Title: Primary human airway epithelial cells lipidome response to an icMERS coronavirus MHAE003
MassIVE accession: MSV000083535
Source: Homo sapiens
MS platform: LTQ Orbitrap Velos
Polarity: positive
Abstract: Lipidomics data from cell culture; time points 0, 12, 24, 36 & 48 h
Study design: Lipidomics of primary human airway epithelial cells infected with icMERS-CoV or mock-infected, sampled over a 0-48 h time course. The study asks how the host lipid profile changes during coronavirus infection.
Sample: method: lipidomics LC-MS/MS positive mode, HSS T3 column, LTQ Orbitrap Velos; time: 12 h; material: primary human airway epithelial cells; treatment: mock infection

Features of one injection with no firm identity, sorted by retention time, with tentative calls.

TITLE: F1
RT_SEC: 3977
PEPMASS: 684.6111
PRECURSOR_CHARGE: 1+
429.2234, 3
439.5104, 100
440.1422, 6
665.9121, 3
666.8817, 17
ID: Ion formula probably C41H82NO6+.

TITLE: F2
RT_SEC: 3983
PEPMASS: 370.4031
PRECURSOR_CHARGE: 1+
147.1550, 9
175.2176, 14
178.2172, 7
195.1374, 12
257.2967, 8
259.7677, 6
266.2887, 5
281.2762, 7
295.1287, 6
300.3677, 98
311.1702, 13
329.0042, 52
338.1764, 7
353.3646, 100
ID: Ion formula probably C24H52NO+. Much of the strong signal is not assigned to this ion.

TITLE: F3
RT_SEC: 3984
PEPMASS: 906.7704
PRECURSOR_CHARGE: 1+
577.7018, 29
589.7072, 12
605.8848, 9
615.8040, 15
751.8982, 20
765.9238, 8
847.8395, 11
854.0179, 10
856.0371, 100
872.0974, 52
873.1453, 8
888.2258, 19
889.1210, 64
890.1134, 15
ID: Likely siloxane background ion. A better scan would help confirm this.

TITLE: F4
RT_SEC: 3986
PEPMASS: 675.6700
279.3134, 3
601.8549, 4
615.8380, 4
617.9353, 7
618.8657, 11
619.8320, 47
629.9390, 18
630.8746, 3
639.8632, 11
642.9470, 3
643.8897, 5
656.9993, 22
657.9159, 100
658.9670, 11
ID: Likely inorganic or metal-containing ion.

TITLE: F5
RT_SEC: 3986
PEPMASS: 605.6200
95.0854, 68 (C7H11+)
97.1011, 63 (C7H13+)
109.1010, 93 (C8H13+)
111.1167, 44 (C8H15+)
121.1009, 32 (C9H13+)
123.1166, 56 (C9H15+)
135.1165, 27 (C10H15+)
149.1322, 57 (C11H17+)
265.2521, 32 (C18H33O+)
324.3610, 35
549.4781, 37
575.6226, 100
587.6099, 27 (C41H79O+ loss of H2O)
588.6056, 28
ID: Ion formula probably C41H81O2+. A better scan would help confirm this.

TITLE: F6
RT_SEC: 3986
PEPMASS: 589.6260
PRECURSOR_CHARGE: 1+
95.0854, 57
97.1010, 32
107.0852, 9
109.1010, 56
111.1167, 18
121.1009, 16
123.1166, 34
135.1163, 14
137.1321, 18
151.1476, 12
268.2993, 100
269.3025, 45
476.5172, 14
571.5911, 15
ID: Small ions: 151.1476 C11H19+, 137.1321 C10H17+, 135.1163 C10H15+, 123.1166 C9H15+, 121.1009 C9H13+, 111.1167 C8H15+, 109.1010 C8H13+, 107.0852 C8H11+, 97.1010 C7H13+, 95.0854 C7H11+.

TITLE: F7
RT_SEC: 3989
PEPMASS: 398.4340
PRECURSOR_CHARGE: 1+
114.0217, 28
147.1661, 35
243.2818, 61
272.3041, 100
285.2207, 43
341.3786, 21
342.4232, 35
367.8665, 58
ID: Composition C26H56NO+; not identified further. A better scan would help confirm this. Much of the strong signal is not assigned to this ion.

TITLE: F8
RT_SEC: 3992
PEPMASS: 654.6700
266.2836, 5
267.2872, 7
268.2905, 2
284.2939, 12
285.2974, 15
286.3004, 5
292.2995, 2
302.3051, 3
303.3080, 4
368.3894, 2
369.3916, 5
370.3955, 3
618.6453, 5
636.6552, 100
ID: Likely inorganic or metal-containing ion. A better scan would help confirm this.

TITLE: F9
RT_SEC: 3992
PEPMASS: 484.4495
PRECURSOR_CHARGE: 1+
338.3776, 1 (C23H48N+ loss of C10H10O)
356.3882, 1 (C23H50NO+ loss of C10H8)
396.4194, 1 (C26H54NO+ loss of C7H4)
452.4529, 1
484.4499, 100 (C33H58NO+ (precursor))
ID: Ion formula probably C33H58NO+.
Structure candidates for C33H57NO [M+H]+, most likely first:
  C=C(C)C1CCC2(COC)CCC3(C)C(CCC4C5(C)CCC(N(C)C)C(C)(C)C5CCC43C)C12 0.06
  C=C(C)C1CCC2(CCN(C)C)CCC3(C)C(CCC4C5(C)CCC(O)C(C)(C)C5CCC43C)C12 0.03
  C=C(C)C1CCC2(CC(C)(C)N)CCC3(C)C(CCC4C5(C)CCC(O)C(C)(C)C5CCC43C)C12 0.03
  something else 0.88

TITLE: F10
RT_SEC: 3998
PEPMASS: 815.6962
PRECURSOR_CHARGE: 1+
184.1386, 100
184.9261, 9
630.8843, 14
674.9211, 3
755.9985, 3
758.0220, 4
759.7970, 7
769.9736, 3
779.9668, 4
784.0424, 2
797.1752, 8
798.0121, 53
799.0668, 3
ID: Ion formula probably C47H96N2O6P+. A better scan would help confirm this.

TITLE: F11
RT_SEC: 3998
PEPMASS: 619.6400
95.0853, 42 (C7H11+)
97.1011, 34 (C7H13+)
109.1010, 65 (C8H13+)
111.1165, 25 (C8H15+)
114.0912, 16
121.1008, 24 (C9H13+)
123.1166, 54 (C9H15+)
125.0960, 13 (C8H13O+)
129.0907, 14 (C7H13O2+)
137.1321, 32 (C10H17+)
149.1319, 26 (C11H17+)
151.1476, 22 (C11H19+)
154.1224, 13
619.6453, 100
ID: Likely formula C42H82O2 ([M+H]+, ion C42H83O2+).

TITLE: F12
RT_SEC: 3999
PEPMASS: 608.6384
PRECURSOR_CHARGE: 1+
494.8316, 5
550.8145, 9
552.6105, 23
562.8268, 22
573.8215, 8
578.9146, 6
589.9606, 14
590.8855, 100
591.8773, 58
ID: Likely inorganic or metal-containing ion.

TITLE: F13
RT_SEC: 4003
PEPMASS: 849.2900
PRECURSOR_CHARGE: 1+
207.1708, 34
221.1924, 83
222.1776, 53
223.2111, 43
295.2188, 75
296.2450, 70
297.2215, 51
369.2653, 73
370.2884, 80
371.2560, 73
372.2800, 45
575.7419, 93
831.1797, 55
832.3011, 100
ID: Likely siloxane background ion. A better scan would help confirm this.

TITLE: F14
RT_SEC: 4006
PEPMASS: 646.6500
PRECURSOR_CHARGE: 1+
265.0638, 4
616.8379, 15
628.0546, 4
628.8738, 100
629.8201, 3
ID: Likely inorganic or metal-containing ion.

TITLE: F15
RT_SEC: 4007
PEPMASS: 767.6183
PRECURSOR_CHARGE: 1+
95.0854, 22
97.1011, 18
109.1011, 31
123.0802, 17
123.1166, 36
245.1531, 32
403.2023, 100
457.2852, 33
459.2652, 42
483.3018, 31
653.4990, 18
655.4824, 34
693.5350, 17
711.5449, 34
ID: Small ions: 123.1166 C9H15+, 109.1011 C8H13+, 97.1011 C7H13+, 95.0854 C7H11+.

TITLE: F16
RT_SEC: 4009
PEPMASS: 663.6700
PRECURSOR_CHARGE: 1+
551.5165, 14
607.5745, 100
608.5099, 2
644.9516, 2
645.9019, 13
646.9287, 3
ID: Likely inorganic or metal-containing ion.

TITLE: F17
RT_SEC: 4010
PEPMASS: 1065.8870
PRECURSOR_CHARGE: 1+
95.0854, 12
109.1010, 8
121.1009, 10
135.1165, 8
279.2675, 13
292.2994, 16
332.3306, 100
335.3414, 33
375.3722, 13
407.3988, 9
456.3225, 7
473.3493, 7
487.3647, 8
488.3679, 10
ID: Small ions: 135.1165 C10H15+, 121.1009 C9H13+, 109.1010 C8H13+, 95.0854 C7H11+.

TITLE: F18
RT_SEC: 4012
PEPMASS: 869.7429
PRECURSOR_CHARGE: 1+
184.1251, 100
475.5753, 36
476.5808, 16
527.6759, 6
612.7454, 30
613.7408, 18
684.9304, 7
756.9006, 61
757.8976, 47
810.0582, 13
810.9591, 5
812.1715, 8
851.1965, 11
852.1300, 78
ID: Ion formula probably C51H102N2O6P+. A better scan would help confirm this. Much of the strong signal is not assigned to this ion.

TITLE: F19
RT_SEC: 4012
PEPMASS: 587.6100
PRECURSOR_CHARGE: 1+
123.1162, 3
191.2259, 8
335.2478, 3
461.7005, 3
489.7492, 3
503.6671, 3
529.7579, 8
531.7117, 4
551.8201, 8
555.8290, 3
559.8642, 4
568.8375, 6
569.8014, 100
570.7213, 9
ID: Likely inorganic or metal-containing ion.

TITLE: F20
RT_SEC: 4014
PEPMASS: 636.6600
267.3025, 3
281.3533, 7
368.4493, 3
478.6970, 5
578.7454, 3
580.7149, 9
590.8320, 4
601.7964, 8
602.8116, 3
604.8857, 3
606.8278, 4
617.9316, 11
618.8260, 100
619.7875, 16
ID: Likely inorganic or metal-containing ion.

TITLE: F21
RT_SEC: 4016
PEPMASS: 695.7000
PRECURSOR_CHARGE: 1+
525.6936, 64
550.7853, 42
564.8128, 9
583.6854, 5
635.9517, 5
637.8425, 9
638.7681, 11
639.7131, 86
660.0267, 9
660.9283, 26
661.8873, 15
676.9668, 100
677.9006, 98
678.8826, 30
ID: Likely inorganic or metal-containing ion.

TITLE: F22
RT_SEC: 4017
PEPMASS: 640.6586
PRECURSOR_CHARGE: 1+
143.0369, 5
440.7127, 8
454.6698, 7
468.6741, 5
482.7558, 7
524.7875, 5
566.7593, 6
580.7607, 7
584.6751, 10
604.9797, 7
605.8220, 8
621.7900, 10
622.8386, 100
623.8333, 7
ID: Likely inorganic or metal-containing ion.

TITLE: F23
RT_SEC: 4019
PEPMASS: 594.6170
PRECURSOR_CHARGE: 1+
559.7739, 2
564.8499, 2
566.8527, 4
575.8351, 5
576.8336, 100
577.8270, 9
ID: Ion formula probably C39H80NO2+.

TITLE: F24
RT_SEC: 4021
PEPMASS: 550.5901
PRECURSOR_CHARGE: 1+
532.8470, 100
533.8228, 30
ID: Ion formula probably C37H76NO+. A better scan would help confirm this.

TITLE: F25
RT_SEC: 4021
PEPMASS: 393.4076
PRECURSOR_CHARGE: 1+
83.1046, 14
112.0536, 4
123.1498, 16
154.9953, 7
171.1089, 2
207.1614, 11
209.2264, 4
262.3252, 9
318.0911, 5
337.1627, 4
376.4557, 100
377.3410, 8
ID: Composition C27H53O+; not identified further. A better scan would help confirm this. Much of the strong signal is not assigned to this ion.

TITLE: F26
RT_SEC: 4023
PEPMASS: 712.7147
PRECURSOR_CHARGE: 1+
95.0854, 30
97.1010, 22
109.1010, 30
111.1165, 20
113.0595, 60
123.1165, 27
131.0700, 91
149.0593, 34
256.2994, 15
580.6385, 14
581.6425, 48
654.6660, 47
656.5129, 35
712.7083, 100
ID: Small ions: 123.1165 C9H15+, 111.1165 C8H15+, 109.1010 C8H13+, 97.1010 C7H13+, 95.0854 C7H11+.

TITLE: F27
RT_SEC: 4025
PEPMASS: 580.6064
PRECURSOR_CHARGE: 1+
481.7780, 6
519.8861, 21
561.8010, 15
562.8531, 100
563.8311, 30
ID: Likely inorganic or metal-containing ion.

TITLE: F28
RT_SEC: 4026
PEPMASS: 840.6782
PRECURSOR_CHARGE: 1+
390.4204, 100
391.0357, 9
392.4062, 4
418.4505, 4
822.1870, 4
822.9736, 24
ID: Composition C49H95NO7P+; not identified further. Likely class: Glycerophospholipids. A better scan would help confirm this.

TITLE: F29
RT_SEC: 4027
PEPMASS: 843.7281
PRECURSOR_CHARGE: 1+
184.1127, 100 (C13H14N+)
184.9748, 5
391.4036, 5 (C26H51N2+)
392.4124, 2
657.8615, 2
658.8206, 25
784.0619, 3
787.8376, 3
808.1393, 2
811.9918, 3
825.8964, 64
826.9132, 4
ID: [M+H]+ of SM 44:1;O2, C49H99N2O6P. A better scan would help confirm this.
